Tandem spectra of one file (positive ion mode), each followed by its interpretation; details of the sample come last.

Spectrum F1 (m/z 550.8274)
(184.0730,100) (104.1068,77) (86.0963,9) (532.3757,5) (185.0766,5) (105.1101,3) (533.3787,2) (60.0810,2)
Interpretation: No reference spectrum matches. No formula scored well. Fragments with one fitting formula: 104.1068 C5H14NO+, 86.0963 C5H12N+. Commonly read as 104.1068 (choline), though other structures fit. The spectrum may be mixed. Eluted at 7.6 min. Energy setting: 27.5.

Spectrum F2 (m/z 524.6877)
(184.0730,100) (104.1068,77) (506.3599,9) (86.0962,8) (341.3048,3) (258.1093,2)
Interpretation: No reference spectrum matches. No formula scored well. Fragments with one fitting formula: 104.1068 C5H14NO+, 86.0962 C5H12N+. Commonly read as 104.1068 (choline), though other structures fit. The spectrum may be mixed. Eluted at 7.6 min. Energy setting: 27.5.

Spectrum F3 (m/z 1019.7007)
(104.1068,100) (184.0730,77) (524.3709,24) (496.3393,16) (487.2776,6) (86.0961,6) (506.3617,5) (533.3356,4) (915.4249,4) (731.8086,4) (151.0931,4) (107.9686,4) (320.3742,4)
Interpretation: Tentative composition C50H105N2O14P2+. This ion alone may not settle the call. Eluted at 7.6 min. Energy setting: 27.5.

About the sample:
MS platform: Thermo Q Exactive Orbitrap
Study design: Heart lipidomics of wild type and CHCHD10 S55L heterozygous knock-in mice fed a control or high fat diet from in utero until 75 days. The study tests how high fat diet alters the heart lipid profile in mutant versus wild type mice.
Run type: pooled QC
Method: positive mode
Run details: material: Heart; sample source: Heart; genotype: WT
Study: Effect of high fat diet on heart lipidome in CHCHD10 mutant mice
